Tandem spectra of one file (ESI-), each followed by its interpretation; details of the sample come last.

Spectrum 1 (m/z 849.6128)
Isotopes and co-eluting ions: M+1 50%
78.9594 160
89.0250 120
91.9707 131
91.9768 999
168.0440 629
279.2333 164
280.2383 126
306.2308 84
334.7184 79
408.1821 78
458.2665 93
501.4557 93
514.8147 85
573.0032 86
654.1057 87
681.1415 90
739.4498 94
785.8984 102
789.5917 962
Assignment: Neutral losses: C2H4O2 to 789.5917. Fragments with one fitting formula: 89.0250 C3H5O3-. Formula: undetermined. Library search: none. tR 541 s. CE 27.5.

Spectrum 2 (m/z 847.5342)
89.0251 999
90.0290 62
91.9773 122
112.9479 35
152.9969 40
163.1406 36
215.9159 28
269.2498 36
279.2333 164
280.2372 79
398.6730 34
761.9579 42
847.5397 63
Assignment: Tentative composition C44H80O13P-. Confidence 0.66. The spectrum may be mixed. tR 541 s. CE 27.5.
Annotated peaks: m/z 847.5397 precursor; m/z 279.2333 C18H31O2-; m/z 89.0251 C3H5O3-

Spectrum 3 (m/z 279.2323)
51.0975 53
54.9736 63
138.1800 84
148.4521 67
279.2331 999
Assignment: Tentative composition C18H31O2-. Possibly formed in the source. tR 551 s. CE 27.5.

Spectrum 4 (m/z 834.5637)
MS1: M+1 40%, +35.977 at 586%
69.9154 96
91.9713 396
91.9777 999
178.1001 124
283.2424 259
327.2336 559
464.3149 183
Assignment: Tentative composition C47H81NO9P-. Some main peaks are unassigned, so the spectrum may be mixed. tR 558 s. CE 27.5.

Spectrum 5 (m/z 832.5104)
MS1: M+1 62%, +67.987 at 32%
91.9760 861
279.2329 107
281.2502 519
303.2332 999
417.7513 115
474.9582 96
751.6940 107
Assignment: Tentatively the lipid PE 38:5 (C43H76NO8P, [M-H+HCOONa]-). This ion alone may not settle the call. Confidence 0.63. tR 567 s. CE 27.5.
Annotated peaks: m/z 281.2502 C18H33O2-

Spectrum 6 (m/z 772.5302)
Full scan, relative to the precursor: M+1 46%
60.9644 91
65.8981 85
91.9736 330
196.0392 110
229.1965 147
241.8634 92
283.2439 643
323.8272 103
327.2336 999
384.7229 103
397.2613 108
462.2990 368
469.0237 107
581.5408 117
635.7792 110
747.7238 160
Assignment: Tentatively the lipid PE O-40:8 (C45H76NO7P, [M-H]-). Confidence 0.56. tR 591 s. CE 27.5.
Annotated peaks: m/z 462.2990 C23H45NO6P-; m/z 283.2439 C21H31-; m/z 229.1965 C17H25-; m/z 196.0392 C5H11NO5P-

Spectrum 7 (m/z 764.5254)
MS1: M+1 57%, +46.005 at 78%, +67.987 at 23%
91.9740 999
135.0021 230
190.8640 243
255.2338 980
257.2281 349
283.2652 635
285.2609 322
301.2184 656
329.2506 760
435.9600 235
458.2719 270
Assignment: Composition C43H75NO8P-; not identified further. Likely class: Glycerophospholipids. Confidence 0.97. tR 598 s. CE 27.5.
Annotated peaks: m/z 458.2719 C23H41NO6P-; m/z 329.2506 C22H33O2-; m/z 301.2184 C20H29O2-; m/z 285.2609 C21H33-; m/z 283.2652 C18H35O2-; m/z 257.2281 C19H29-; m/z 255.2338 C16H31O2-

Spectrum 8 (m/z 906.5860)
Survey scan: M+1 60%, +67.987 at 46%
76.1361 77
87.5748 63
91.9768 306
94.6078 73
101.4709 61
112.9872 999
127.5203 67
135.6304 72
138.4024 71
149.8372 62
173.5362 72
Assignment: Composition C48H86NNaO11P-; not identified further. This ion alone may not settle the call. tR 610 s. CE 27.5.

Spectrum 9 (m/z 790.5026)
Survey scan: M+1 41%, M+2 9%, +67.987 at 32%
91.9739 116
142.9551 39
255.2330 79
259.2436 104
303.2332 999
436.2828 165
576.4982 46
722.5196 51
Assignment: Likely the lipid PE O-36:5 (C41H74NO7P, [M-H+HCOONa]-). This ion alone may not settle the call. Confidence 0.87. tR 614 s. CE 27.5.
Annotated peaks: m/z 259.2436 C19H31-; m/z 255.2330 C16H31O2-

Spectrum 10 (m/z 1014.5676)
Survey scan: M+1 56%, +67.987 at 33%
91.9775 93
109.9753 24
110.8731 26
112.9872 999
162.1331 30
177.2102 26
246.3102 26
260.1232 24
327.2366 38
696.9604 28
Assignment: Tentative composition C53H86NNaO14P-. This ion alone may not settle the call. tR 621 s. CE 27.5.

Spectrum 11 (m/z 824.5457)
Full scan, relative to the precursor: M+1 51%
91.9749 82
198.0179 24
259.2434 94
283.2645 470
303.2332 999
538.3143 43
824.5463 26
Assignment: C45H79NO10P-; most likely C45H80NO10P as [M-H]-. No structure assigned. Likely class: Glycerophospholipids. Confidence 0.83. tR 627 s. CE 27.5.
Annotated peaks: m/z 824.5463 precursor; m/z 538.3143 C25H49NO9P-; m/z 303.2332 C20H31O2-; m/z 283.2645 C18H35O2-; m/z 259.2434 C19H31-
Structure candidates for C45H80NO10P [M-H]-, most likely first: CCCCCC=CCC=CCC=CCC=CCCCC(=O)OC(COC(=O)CCCCCCCCCCCCCCCCC)COP(=O)(O)OCCNCC(=O)O 0.09; CCCCCC=CCC=CCC=CCC=CCCCC(=O)OC(COC(=O)CCCCCCCCCCCCCCCCC)COP(=O)(O)OCCNC(=O)OC (in silico) 0.03; not listed 0.88

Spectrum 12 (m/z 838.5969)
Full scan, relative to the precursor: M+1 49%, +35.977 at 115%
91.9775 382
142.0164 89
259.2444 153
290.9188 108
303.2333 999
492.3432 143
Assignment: C47H85NO9P-; most likely C46H84NO7P as [M+HCOO]-. No structure assigned. Likely class: Glycerophospholipids. Confidence 0.72. tR 631 s. CE 27.5.
Annotated peaks: m/z 303.2333 C20H31O2-; m/z 259.2444 C19H31-

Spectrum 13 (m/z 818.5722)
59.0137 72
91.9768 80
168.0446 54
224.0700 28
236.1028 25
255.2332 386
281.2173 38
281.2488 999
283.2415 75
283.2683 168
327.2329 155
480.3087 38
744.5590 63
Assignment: C47H81NO8P-; most likely C47H82NO8P as [M-H]-. No structure assigned. Likely class: Glycerophospholipids. Confidence 0.96. tR 634 s. CE 27.5.
Annotated peaks: m/z 281.2488 C18H33O2-; m/z 255.2332 C16H31O2-; m/z 168.0446 C4H11NO4P-; m/z 59.0137 C2H3O2-
Structure candidates for C47H82NO8P [M-H]-, most likely first: CCCCCC=CCC=CCC=CCC=CCC=CCCC(=O)OCC(COP(=O)(O)OCCN(C)C)OC(=O)CCCCCCCC=CCCCCCCCC 0.10; CCC=CCC=CCC=CCC=CCC=CCC=CCCC(=O)OC(COC(=O)CCCCCCCCCCCCCCCCC)COP(=O)(O)OCCN(C)C 0.08; not listed 0.82

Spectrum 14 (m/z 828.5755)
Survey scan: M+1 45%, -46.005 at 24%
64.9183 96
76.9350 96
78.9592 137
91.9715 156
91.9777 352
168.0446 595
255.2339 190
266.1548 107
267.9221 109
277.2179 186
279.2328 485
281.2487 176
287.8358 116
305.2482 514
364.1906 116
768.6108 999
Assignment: Composition C45H83NO10P-; not identified further. Likely class: Glycerophospholipids. Confidence 0.97. tR 642 s. CE 27.5.
Annotated peaks: m/z 305.2482 C20H33O2-; m/z 281.2487 C18H33O2-; m/z 279.2328 C18H31O2-; m/z 277.2179 C18H29O2-; m/z 255.2339 C16H31O2-; m/z 168.0446 C4H11NO4P-; m/z 78.9592 O3P-

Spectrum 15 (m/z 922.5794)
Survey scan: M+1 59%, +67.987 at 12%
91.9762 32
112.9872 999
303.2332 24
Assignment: Tentative composition C50H85NO12P-. This scan alone may not settle the call. tR 648 s. CE 27.5.

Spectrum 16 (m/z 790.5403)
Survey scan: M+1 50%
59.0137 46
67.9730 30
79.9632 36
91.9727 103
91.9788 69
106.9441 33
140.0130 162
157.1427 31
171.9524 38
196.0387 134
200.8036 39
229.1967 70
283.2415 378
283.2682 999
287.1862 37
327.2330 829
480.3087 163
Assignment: Composition C45H77NO8P-; not identified further. tR 648 s. CE 27.5.

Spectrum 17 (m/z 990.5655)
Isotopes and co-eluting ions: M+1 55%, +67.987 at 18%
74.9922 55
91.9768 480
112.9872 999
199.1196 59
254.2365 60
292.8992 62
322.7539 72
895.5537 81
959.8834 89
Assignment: Tentative composition C51H86NNaO14P-. This ion alone may not settle the call. tR 648 s. CE 27.5.

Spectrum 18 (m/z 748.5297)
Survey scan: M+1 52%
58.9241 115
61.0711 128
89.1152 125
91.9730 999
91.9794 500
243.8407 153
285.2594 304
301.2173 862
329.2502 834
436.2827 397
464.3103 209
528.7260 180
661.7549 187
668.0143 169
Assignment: Composition C43H75NO7P-; not identified further. Likely class: Glycerophospholipids. This scan alone may not settle the call. Confidence 0.98. tR 658 s. CE 27.5.
Annotated peaks: m/z 464.3103 C27H45O4P-•; m/z 436.2827 C21H43NO6P-; m/z 329.2502 C22H33O2-; m/z 301.2173 C20H29O2-; m/z 285.2594 C21H33-

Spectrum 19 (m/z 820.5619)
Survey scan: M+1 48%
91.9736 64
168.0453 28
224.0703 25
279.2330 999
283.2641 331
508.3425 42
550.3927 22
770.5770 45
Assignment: Tentatively the lipid PC 36:2 (C44H84NO8P, [M+Cl]-). Confidence 0.53. tR 668 s. CE 27.5.
Annotated peaks: m/z 283.2641 C18H35O2-; m/z 279.2330 C18H31O2-

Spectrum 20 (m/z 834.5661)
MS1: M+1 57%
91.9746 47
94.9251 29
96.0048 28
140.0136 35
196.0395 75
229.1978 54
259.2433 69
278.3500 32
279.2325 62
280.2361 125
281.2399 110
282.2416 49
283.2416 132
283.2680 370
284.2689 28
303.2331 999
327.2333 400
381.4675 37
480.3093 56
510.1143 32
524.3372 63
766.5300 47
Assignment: Tentative composition C47H81NO9P-. This ion alone may not settle the call. Confidence 0.51. tR 685 s. CE 27.5.
Annotated peaks: m/z 480.3093 C23H47NO7P-; m/z 303.2331 C20H31O2-; m/z 279.2325 C18H31O2-; m/z 259.2433 C19H31-; m/z 229.1978 C17H25-; m/z 196.0395 C5H11NO5P-

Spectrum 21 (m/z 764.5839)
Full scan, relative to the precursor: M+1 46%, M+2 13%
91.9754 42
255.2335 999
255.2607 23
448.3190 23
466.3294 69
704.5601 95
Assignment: C41H83NO9P-; most likely C40H82NO7P as [M+HCOO]-. No structure assigned. Likely class: Glycerophospholipids. Confidence 0.98. tR 719 s. CE 27.5.
Annotated peaks: m/z 704.5601 C39H79NO7P-; m/z 466.3294 C23H49NO6P-; m/z 255.2335 C16H31O2-

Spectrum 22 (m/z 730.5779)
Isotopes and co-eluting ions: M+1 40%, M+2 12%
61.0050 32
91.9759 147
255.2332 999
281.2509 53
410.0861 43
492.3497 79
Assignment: C41H81NO7P-; most likely C41H82NO7P as [M-H]-. No structure assigned. Likely class: Glycerophospholipids. Confidence 0.92. tR 719 s. CE 27.5.
Annotated peaks: m/z 492.3497 C25H51NO6P-; m/z 281.2509 C18H33O2-; m/z 255.2332 C16H31O2-

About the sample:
Organism or sample type: Mus musculus
MS platform: Thermo Q Exactive Orbitrap
Treatment: dimethyl fumarate
Medium: control diet
Material: blood plasma
Sample metadata: sample source: Plasma; chromatography: Reversed phase; Thermo Acclaim C30 (150 x 2.1mm,3um)
Title: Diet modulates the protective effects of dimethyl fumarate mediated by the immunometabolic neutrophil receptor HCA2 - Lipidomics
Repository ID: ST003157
